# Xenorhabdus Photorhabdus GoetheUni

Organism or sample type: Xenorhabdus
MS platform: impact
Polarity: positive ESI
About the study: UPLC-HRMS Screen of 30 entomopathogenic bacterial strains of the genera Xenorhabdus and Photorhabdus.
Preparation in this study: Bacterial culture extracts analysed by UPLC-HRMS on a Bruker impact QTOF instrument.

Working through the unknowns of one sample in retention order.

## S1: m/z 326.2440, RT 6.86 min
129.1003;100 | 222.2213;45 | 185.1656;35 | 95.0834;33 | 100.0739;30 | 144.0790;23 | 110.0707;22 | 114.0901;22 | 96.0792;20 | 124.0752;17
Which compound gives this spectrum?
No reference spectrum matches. Formula: undetermined.

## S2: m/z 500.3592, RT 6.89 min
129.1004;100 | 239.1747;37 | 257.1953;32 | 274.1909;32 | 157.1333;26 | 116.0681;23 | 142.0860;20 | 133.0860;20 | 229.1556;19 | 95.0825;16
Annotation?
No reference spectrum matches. Formula: undetermined. By mass alone: 116.0681 C5H10NO2+.

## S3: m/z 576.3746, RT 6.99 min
261.1597;100 | 233.1644;63 C14H21N2O+ | 374.2441;62 C21H32N3O3+ | 120.0795;40 C8H10N+ | 227.1750;35 | 199.1806;23 C11H23N2O+ | 262.1628;21 | 487.3282;18 C27H43N4O4+ loss of C3H7NO2 | 203.1390;17 | 375.2460;12
Which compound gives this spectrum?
Likely formula C30H49N5O6 ([M+H]+, ion C30H50N5O6+).
Ranked candidates for C30H49N5O6 [M+H]+: 0.13 CCC(C)C(NC(=O)C(N)Cc1ccccc1)C(=O)NC(CC(C)C)C(=O)NC(C(=O)NC(C)C(=O)O)C(C)CC (in silico); 0.03 CCC(C)C(NC(=O)C(CC(C)C)NC(=O)C(C)NC(=O)C(CC(C)C)NC(=O)C(N)Cc1ccccc1)C(=O)O (in silico); 0.84 something else

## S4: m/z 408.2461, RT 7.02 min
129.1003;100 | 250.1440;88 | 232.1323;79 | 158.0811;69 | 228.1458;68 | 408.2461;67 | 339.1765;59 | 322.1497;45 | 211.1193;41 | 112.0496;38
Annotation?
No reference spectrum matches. Formula candidates: C21H34N3O5+ (score 0.10, explains 100%).

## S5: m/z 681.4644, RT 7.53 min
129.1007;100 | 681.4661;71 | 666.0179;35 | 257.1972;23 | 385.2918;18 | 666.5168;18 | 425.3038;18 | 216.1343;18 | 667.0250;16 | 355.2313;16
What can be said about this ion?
Likely formula C36H62N6O5 ([M+Na]+, ion C36H62N6NaO5+). Class: Carboxylic acids and derivatives. Another ion of the same compound would help confirm this.

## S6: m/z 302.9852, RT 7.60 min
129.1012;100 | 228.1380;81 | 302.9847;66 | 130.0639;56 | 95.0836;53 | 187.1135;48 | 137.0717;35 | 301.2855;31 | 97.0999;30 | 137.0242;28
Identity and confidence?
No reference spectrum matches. Formula: undetermined. By mass alone: 97.0999 C7H13+.

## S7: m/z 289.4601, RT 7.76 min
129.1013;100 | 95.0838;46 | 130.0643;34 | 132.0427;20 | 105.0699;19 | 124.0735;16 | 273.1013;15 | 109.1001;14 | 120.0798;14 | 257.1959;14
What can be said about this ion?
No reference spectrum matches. Formula: undetermined.

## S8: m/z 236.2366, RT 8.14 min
110.0947;100 C7H12N+ | 236.2367;95 C16H30N+ precursor | 96.0786;16 C6H10N+ | 97.0859;11 | 111.0983;10 | 121.0992;10 C9H13+ | 95.0835;6 C7H11+ | 208.2052;5 C14H26N+ loss of C2H4 | 122.0953;5 C8H12N+ | 190.0319;4
Best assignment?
Likely formula C16H29N ([M+H]+, ion C16H30N+).

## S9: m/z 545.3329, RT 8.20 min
120.0793;100 C8H10N+ | 343.2008;30 | 233.1646;17 C14H21N2O+ | 196.1327;16 C11H18NO2+ | 203.1388;13 | 261.1590;11 | 121.0825;8 | 344.2050;8 | 350.2082;6 C21H29NNaO2+
Identity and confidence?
Best ion formula, uncertain: C27H46N4NaO6+. Another ion of the same compound would help confirm this.

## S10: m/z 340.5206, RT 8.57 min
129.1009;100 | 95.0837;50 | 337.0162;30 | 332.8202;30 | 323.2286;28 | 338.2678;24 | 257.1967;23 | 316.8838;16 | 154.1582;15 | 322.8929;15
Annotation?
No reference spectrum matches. Formula: undetermined.

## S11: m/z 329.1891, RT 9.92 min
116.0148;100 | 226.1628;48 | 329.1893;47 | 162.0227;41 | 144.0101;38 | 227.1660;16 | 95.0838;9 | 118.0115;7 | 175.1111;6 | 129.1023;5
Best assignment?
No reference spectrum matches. Formula candidates: C16H29N2O3S+ (score 0.51, explains 88%). The first would be C16H28N2O3S as [M+H]+. Under C16H29N2O3S+: fragments: 226.1628 C13H24NS+, 175.1111 C12H15O+, 144.0101 C5H6NO2S+, 116.0148 C4H6NOS+, 95.0838 C7H11+.

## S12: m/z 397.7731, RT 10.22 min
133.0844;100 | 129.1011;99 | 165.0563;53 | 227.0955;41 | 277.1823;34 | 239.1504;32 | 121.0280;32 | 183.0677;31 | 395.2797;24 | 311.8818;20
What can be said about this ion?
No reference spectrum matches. Formula: undetermined.

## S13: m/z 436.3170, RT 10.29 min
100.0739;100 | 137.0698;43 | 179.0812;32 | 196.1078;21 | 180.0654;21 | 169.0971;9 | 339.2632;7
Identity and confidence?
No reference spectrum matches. Formula candidates: C22H47NO5P+ (score 0.15, explains 92%).

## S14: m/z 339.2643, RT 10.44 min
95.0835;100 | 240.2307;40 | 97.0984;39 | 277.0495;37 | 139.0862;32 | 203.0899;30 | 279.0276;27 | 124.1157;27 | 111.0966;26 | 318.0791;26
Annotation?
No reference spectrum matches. Formula: undetermined.

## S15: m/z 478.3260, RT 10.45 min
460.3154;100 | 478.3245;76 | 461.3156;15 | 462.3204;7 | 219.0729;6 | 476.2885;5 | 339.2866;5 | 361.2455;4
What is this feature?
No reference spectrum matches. Formula candidates: C26H44N3O5+ (score 0.60, explains 66%). The first would be C26H43N3O5 as [M+H]+. Under C26H44N3O5+: main product ions: 460.3154 C26H42N3O4+, 361.2455 C21H33N2O3+, 339.2866 C21H39O3+, 219.0729 C11H11N2O3+. Mass differences fit H2O to 460.3154.

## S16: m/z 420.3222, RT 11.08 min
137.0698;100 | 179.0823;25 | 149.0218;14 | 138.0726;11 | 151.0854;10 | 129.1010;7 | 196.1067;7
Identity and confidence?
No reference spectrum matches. Formula candidates: C24H42N3O3+ (score 0.46, explains 73%).

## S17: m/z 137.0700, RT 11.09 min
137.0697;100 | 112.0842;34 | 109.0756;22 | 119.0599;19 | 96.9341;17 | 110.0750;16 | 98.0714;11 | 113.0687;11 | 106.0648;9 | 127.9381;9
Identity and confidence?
Best ion formula, uncertain: C7H9N2O+.

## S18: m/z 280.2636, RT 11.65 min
95.0834;100 C7H11+ | 109.1006;40 C8H13+ | 105.0666;26 | 97.0990;23 C7H13+ | 161.1331;21 | 96.0874;21 | 119.0848;21 C9H11+ | 99.0794;20 C6H11O+ | 123.1141;19 C9H15+ | 107.0834;17 C8H11+
Which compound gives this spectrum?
Best ion formula, uncertain: C18H34NO+.

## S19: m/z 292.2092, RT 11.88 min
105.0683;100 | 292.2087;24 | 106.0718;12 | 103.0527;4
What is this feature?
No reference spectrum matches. Formula candidates: C14H30NO5+ (score 0.44, explains 71%); C18H30NS+ (score 0.13, explains 66%).

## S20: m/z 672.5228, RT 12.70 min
133.0846;100 C6H13O3+ | 177.1128;75 | 672.5245;47 C34H74NO11+ precursor | 655.4962;31 C34H71O11+ loss of NH3 | 127.1474;25 C9H19+ | 656.5090;23 | 535.4733;22 | 117.0898;19 C6H13O2+ | 459.2817;18 | 197.2271;17
Identity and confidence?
Best ion formula, uncertain: C34H74NO11+.

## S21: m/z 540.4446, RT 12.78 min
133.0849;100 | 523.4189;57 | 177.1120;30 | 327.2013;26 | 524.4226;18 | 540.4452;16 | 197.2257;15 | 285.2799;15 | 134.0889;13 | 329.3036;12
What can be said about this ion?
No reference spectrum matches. Formula: undetermined. Mass differences fit NH3 to 523.4189.

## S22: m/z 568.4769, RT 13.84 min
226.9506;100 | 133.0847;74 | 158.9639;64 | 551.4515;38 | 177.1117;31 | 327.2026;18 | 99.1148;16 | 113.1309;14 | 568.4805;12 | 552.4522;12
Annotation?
Likely formula C30H62O8 ([M+NH4]+, ion C30H66NO8+).
